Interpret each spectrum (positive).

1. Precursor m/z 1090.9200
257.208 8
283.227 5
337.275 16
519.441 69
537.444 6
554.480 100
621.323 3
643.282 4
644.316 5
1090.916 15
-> The ion is C66H124NO10+. This ion alone may not settle the call. tR 6.3 min.

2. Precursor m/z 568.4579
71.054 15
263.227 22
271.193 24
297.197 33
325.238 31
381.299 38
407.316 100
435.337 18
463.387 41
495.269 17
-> Ion formula probably C33H62NO6+. Class: Glycerolipids. A better scan would help confirm this. tR 6.3 min.
Peak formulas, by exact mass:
  271.193 C18H25NO+•
  325.238 C19H33O4+
  381.299 C23H41O4+
  407.316 C25H43O4+
  435.337 C26H45NO4+•

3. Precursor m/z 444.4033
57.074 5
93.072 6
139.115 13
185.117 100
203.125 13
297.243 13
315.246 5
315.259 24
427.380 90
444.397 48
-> Neutral losses: NH3 to 427.380. Formula candidates: C26H54NO4+ 0.80. If right, neutral C26H50O4, [M+NH4]+. If C26H54NO4+: assigned ions: 427.380 C26H51O4+, 185.117 C10H17O3+. tR 5.5 min.

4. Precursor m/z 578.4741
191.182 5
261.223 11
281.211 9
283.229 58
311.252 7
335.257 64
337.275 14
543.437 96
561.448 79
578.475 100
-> The ion is C35H64NO5+. Class: Glycerolipids. tR 6.0 min.
Peak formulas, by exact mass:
  261.223 C18H29O+
  281.211 C17H29O3+
  335.257 C21H35O3+
  337.275 C21H37O3+
  561.448 C35H61O5+
  578.475 C35H64NO5+ (precursor)

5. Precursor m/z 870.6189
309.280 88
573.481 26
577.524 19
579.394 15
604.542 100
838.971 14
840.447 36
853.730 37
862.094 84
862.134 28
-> Ion formula probably C48H89NO10P+. tR 5.8 min.
Peak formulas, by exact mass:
  309.280 C20H37O2+
  604.542 C35H75NO4P+

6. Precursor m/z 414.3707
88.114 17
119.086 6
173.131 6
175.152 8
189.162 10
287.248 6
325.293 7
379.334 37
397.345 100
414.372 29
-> Neutral losses: NH3 to 397.345, H2O + NH3 to 379.334. Formula candidates: C23H48N3O3+ 0.61. If right, neutral C23H47N3O3, [M+H]+. If C23H48N3O3+: fragment formulas: 397.345 C23H45N2O3+, 379.334 C23H43N2O2+, 119.086 C9H11+. tR 6.2 min.

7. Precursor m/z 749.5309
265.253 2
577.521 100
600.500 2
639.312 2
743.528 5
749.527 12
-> Ion C40H78O10P+, likely [M+H]+ of C40H77O10P; structure open. Class: Glycerophospholipids. tR 5.9 min.
Peak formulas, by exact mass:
  577.521 C37H69O4+
  749.527 C40H78O10P+ (precursor)

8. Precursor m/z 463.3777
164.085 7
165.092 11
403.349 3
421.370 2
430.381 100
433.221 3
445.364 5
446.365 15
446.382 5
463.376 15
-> Formula candidates: C29H51O4+ 0.76. If right, neutral C29H50O4, [M+H]+. tR 5.8 min.

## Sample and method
Sample origin: Homo sapiens
Method: positive ion mode
Dose: 1 uM
Material: white adipose tissue
Time: 7 days
Data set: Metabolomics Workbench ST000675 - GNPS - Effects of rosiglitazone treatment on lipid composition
Tags: Metabolomics Workbench, ST000675, MS analysis
